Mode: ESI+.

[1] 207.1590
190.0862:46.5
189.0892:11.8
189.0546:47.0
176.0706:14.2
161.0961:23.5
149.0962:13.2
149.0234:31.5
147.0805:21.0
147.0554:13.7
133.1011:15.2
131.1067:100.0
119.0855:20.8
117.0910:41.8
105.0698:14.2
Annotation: C10H23O4+; most likely C10H22O4 as [M+H]+. No structure assigned. RT = 4.6 min

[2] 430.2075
395.2285:15.8
395.1336:28.1
377.1609:13.4
377.1229:20.9
367.1392:12.1 = C18H23O8+
349.1286:20.6 = C18H21O7+
331.1176:15.5 = C18H19O6+
157.0862:21.7 = C8H13O3+
133.0860:47.5 = C6H13O3+
127.0754:97.0 = C7H11O2+
117.0547:100.0 = C5H9O3+
103.0390:50.5 = C4H7O3+
89.0598:64.5 = C4H9O2+
87.0442:29.8 = C4H7O2+
Annotation: Tentative composition C20H32NO9+. RT = 4.5 min

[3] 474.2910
439.2511:6.2
421.1485:4.8
201.1117:5.4 = C10H17O4+
177.1123:7.1 = C8H17O4+
161.0812:8.3 = C7H13O4+
157.0861:11.0 = C8H13O3+
133.0859:35.0 = C6H13O3+
131.0704:6.0 = C6H11O3+
127.0754:36.0 = C7H11O2+
117.0546:84.2 = C5H9O3+
103.0753:5.8 = C5H11O2+
103.0390:46.3 = C4H7O3+
89.0598:51.6 = C4H9O2+
87.0442:100.0 = C4H7O2+
Annotation: C20H44NO11+; most likely C20H40O11 as [M+NH4]+. No structure assigned. A better scan would help confirm this. RT = 4.7 min

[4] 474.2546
439.2525:9.2
201.1117:7.4 = C10H17O4+
177.1122:7.3 = C8H17O4+
161.0810:10.0 = C7H13O4+
157.0861:14.5 = C8H13O3+
147.0651:5.4 = C6H11O4+
133.0859:38.5 = C6H13O3+
131.0703:6.3 = C6H11O3+
127.0754:45.7 = C7H11O2+
117.0546:97.4 = C5H9O3+
103.0753:7.7 = C5H11O2+
103.0390:53.3 = C4H7O3+
89.0598:53.8 = C4H9O2+
87.0442:100.0 = C4H7O2+
Annotation: Tentatively COC(=O)COCCOCCOCCOCCOCCOCCOCCOCC(=O)O or a related isomer (C19H36O12, [M+NH4]+). Class: Carboxylic acids and derivatives. RT = 4.8 min.
Possible structures for C19H36O12 [M+NH4]+ (probability): 0.21 COC(=O)COCCOCCOCCOCCOCCOCCOCCOCC(=O)O; 0.79 other

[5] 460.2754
443.2936:8.4
425.1394:3.2
177.1123:10.1 = C8H17O4+
161.0810:10.4 = C7H13O4+
133.0860:44.4 = C6H13O3+
117.0547:100.0 = C5H9O3+
99.0805:10.9 = C6H11O+
89.0598:62.3 = C4H9O2+
87.0442:7.6 = C4H7O2+
Annotation: [M+NH4]+ of C19H38O11, probably COC(=O)COCCOCCOCCOCCOCCOCCOCCOCCO. Class: Carboxylic acids and derivatives. RT = 4.6 min.
Possible structures for C19H38O11 [M+NH4]+ (probability): 0.72 COC(=O)COCCOCCOCCOCCOCCOCCOCCOCCO; 0.05 O=C(O)CCOCCOCCOCCOCCOCCOCCOCCOCCO; 0.23 other

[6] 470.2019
453.1370:42.7
435.1757:99.7
435.1253:77.0
417.1583:100.0
407.1270:48.7
399.1436:57.8 = C22H23O7+
389.1607:76.9 = C21H25O7+
389.1223:58.6 = C20H21O8+
371.1500:69.8 = C21H23O6+
371.1117:37.3 = C20H19O7+
353.1390:42.9 = C21H21O5+
343.1545:47.1 = C20H23O5+
325.1439:43.4 = C20H21O4+
311.1279:43.4 = C19H19O4+
Annotation: C22H32NO10+; most likely C22H28O10 as [M+NH4]+. No structure assigned. RT = 4.5 min

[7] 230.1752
230.1746:36.2 = C12H24NO3+ precursor
174.1125:100.0 = C8H16NO3+
130.1227:34.7 = C7H16NO+
112.1121:29.5 = C7H14N+
Annotation: [M+H]+ of C12H23NO3, probably Icaridin, CCC(C)OC(=O)N1CCCCC1CCO. Class: Piperidines. RT = 4.7 min.
Possible structures for C12H23NO3 [M+H]+ (probability): 0.81 Icaridin, CCC(C)OC(=O)N1CCCCC1CCO; 0.19 other

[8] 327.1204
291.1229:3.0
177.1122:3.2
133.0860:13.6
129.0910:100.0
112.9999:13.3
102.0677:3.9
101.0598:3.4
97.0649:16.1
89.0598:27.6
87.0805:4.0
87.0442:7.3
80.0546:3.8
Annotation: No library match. Tentative formulas, best first: C17H20NaO5+, score 0.14. By mass alone: 133.0860 C6H13O3+, 129.0910 C7H13O2+, 97.0649 C6H9O+, 89.0598 C4H9O2+, 87.0442 C4H7O2+. Commonly read as 89.0598 (polyethylene glycol unit), though other structures fit. RT = 4.7 min

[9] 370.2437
353.1601:15.4
353.1230:16.9
335.1491:24.2
335.1120:21.8
317.1380:16.5
289.1432:12.4
289.1070:11.7
133.0860:21.8 = C6H13O3+
117.0547:11.1 = C5H9O3+
115.0754:100.0 = C6H11O2+
103.0390:50.6 = C4H7O3+
99.0441:25.2 = C5H7O2+
89.0598:32.5 = C4H9O2+
87.0442:32.3 = C4H7O2+
Annotation: Tentative composition C16H36NO8+. This ion alone may not settle the call. RT = 4.4 min

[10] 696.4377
177.1122:12.0 = C8H17O4+
133.0859:59.0 = C6H13O3+
131.0703:5.4 = C6H11O3+
89.0598:100.0 = C4H9O2+
87.0442:18.3 = C4H7O2+
Annotation: [M+NH4]+ of C30H62O16, probably HO-PEG15-OH, OCCOCCOCCOCCOCCOCCOCCOCCOCCOCCOCCOCCOCCOCCOCCO. Class: Organooxygen compounds. RT = 4.8 min.
Possible structures for C30H62O16 [M+NH4]+ (probability): 0.89 HO-PEG15-OH, OCCOCCOCCOCCOCCOCCOCCOCCOCCOCCOCCOCCOCCOCCOCCO; 0.11 other

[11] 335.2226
317.1465:3.5
283.1751:4.0
221.1384:4.7
199.1254:4.4
177.1122:18.0
155.0988:6.3
146.0939:3.2
133.0860:57.5
124.0809:7.5
102.0676:14.1
89.0598:100.0
87.0442:8.6 = C4H7O2+
80.0546:15.0
Annotation: C20H31O4+; most likely C20H30O4 as [M+H]+. No structure assigned. RT = 4.7 min.
Possible structures for C20H30O4 [M+H]+ (probability): 0.28 Prostaglandin J2, CCCCCC(O)C=CC1C(=O)C=CC1CC=CCCCC(=O)O; 0.72 other

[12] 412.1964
412.2017:29.7 = C20H30NO8+ precursor
395.1727:46.8
395.1339:71.5
377.1606:76.1 = C20H25O7+
377.1232:100.0
359.1499:62.8 = C20H23O6+
359.1121:48.1
349.1287:47.8 = C18H21O7+
341.1388:28.7 = C20H21O5+
331.1547:52.6 = C19H23O5+
331.1176:56.7 = C18H19O6+
313.1439:49.2 = C19H21O4+
313.1074:31.6 = C18H17O5+
285.1124:31.3 = C17H17O4+
Annotation: C20H30NO8+; most likely C20H26O8 as [M+NH4]+. No structure assigned. RT = 4.4 min

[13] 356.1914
339.1447:8.1
321.1335:11.0
303.1592:4.0
303.1230:6.9
275.1281:6.1
257.1173:3.9
161.0810:9.5 = C7H13O4+
147.0652:7.9 = C6H11O4+
131.0703:7.2 = C6H11O3+
127.0754:14.7 = C7H11O2+
117.0546:100.0 = C5H9O3+
103.0390:55.6 = C4H7O3+
89.0597:3.9
87.0441:5.3 = C4H7O2+
Annotation: C14H30NO9+; most likely C14H26O9 as [M+NH4]+. No structure assigned. Class: Carboxylic acids and derivatives. RT = 4.6 min.
Possible structures for C14H26O9 [M+NH4]+ (probability): 0.12 COC(=O)COCCOCCOCCOCCOCC(=O)OC; 0.03 O=C(O)CCOCCOCCOCCOCCOCCC(=O)O; 0.85 other

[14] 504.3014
487.3130:3.1
451.1599:3.2
405.1552:3.0
177.1123:9.9 = C8H17O4+
161.0811:10.1 = C7H13O4+
133.0860:42.2 = C6H13O3+
117.0547:100.0 = C5H9O3+
99.0805:6.2 = C6H11O+
99.0441:3.4
95.0493:3.2
89.0598:62.0 = C4H9O2+
87.0442:10.5 = C4H7O2+
Annotation: [M+NH4]+ of C21H42O12, probably COC(=O)COCCOCCOCCOCCOCCOCCOCCOCCOCCO. Class: Carboxylic acids and derivatives. RT = 4.9 min.
Possible structures for C21H42O12 [M+NH4]+ (probability): 0.76 COC(=O)COCCOCCOCCOCCOCCOCCOCCOCCOCCO; 0.24 other

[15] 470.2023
453.1856:36.3
435.1707:100.0
435.1207:31.6
417.1530:87.3
407.1785:33.5 = C17H29NO10+•
399.1404:41.8
389.1597:70.1 = C21H25O7+
375.1443:31.0 = C20H23O7+
371.1488:64.6 = C21H23O6+
353.1385:36.1 = C21H21O5+
343.1546:32.3 = C20H23O5+
329.1393:36.8 = C19H21O5+
325.1437:35.2 = C20H21O4+
311.1281:30.6 = C19H19O4+
Annotation: The ion is C22H32NO10+. RT = 4.9 min

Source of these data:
Source given for the study: environmental samples
Instrument: Q Exactive
Study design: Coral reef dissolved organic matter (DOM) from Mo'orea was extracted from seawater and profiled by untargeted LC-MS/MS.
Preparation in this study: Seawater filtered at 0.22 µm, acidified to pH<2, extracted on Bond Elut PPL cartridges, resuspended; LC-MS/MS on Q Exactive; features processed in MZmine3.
Material: seawater DOM (PPL extract)
Setting: coral reef, Mo'orea
Method: Q Exactive LC-MS/MS, PPL extract
Dataset: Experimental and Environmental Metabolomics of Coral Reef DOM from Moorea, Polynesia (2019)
